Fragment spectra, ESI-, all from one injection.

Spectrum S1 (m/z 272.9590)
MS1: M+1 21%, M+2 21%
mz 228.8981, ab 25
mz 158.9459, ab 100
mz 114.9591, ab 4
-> Reads as inorganic or metal-containing ion. A better scan would help confirm this. RT = 9.3 min CE 35.

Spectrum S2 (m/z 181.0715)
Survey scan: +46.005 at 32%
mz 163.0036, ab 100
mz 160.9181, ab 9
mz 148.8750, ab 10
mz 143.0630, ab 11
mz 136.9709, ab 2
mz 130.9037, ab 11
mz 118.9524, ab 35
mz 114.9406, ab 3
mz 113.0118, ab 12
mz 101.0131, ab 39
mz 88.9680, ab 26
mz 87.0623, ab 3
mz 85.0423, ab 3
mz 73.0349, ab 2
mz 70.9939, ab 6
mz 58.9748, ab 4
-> Ion formula probably C6H13O6-. A better scan would help confirm this. Some main peaks are unassigned, so the spectrum may be mixed. RT = 8.9 min CE 35.

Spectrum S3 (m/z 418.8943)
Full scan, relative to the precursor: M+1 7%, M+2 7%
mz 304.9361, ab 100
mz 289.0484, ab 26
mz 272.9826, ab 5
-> Reads as inorganic or metal-containing ion. A better scan would help confirm this. RT = 9.3 min CE 35.

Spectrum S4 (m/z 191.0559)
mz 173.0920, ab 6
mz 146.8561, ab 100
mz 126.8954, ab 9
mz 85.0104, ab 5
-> Ion formula probably C7H11O6-. Some main peaks are unassigned, so the spectrum may be mixed. The spectrum may be mixed. RT = 9.1 min CE 35.

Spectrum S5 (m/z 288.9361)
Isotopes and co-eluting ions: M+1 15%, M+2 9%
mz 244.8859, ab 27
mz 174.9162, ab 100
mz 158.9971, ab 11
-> Reads as inorganic or metal-containing ion. RT = 9.2 min CE 35.

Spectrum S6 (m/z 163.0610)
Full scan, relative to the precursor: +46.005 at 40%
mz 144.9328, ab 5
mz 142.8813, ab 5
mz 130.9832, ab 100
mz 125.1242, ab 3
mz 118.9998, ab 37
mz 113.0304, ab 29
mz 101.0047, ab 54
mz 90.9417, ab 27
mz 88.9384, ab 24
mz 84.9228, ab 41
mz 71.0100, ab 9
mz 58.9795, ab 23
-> Ion formula probably C6H11O5-. Some main peaks are unassigned, so the spectrum may be mixed. RT = 8.7 min CE 35.

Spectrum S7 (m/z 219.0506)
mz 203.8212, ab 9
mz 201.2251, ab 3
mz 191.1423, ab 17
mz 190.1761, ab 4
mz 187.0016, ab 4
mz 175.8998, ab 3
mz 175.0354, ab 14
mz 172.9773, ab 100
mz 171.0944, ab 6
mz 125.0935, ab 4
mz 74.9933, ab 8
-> Ion formula probably C8H11O7-. A better scan would help confirm this. Some main peaks are unassigned, so the spectrum may be mixed. The spectrum may be mixed. RT = 9.0 min CE 35.

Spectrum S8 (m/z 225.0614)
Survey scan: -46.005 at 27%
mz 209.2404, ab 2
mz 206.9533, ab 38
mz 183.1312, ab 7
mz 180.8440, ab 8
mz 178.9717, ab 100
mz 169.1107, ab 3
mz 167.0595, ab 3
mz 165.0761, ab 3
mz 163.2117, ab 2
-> Ion formula probably C7H13O8-. Some main peaks are unassigned, so the spectrum may be mixed. RT = 8.6 min CE 35.

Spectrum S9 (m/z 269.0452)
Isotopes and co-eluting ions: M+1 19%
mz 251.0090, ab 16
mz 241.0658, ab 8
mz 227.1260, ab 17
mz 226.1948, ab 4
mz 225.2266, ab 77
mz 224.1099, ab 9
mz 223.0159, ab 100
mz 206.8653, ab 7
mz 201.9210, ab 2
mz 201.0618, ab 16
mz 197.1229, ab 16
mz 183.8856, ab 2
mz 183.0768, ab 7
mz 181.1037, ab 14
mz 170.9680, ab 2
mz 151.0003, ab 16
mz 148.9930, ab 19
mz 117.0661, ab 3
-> Ion formula probably C15H9O5-. Some main peaks are unassigned, so the spectrum may be mixed. RT = 8.6 min CE 35.

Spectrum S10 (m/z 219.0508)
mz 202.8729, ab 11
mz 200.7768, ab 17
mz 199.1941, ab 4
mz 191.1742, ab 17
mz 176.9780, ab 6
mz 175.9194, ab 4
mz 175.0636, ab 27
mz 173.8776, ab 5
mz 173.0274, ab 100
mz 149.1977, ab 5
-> Ion formula probably C8H11O7-. A better scan would help confirm this. Some main peaks are unassigned, so the spectrum may be mixed. RT = 9.0 min CE 35.

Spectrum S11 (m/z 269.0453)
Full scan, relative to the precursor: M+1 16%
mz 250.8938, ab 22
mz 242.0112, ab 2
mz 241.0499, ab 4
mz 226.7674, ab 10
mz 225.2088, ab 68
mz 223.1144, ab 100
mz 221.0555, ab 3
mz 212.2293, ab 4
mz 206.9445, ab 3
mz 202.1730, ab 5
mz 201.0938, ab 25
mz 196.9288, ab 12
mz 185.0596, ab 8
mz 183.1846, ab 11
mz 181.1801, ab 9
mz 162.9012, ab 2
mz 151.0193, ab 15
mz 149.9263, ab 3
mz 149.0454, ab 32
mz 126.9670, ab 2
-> Ion formula probably C15H9O5-. Some main peaks are unassigned, so the spectrum may be mixed. RT = 9.2 min CE 35.

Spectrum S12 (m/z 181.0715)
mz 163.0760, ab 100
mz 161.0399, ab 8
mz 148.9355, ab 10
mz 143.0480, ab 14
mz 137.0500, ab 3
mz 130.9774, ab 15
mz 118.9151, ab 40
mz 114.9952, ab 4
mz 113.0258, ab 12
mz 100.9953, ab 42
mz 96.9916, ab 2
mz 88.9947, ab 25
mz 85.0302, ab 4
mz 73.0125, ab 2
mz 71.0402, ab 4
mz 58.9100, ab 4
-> Ion formula probably C6H13O6-. A better scan would help confirm this. Some main peaks are unassigned, so the spectrum may be mixed. The spectrum may be mixed. RT = 8.8 min CE 35.

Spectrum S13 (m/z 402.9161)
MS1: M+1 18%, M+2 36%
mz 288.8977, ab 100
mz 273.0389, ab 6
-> Reads as inorganic or metal-containing ion. A better scan would help confirm this. RT = 9.2 min CE 35.

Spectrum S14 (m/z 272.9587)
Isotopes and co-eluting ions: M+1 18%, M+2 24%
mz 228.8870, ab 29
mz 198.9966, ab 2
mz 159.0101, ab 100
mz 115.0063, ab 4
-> Reads as inorganic or metal-containing ion. A better scan would help confirm this. RT = 9.2 min CE 35.

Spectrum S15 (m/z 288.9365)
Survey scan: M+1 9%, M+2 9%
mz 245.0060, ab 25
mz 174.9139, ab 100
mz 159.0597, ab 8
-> Reads as inorganic or metal-containing ion. A better scan would help confirm this. RT = 9.3 min CE 35.

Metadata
Listed for the study as a whole: Petroselinum crispum, blank sample
MS platform: LTQ-FT (Thermo Fisher Scientific)
Sample: organism: Petroselinum crispum; treatment: greenhouse grown, 34S labeled; cultivar: Paramount
Title: LC-MS analysis of parsley
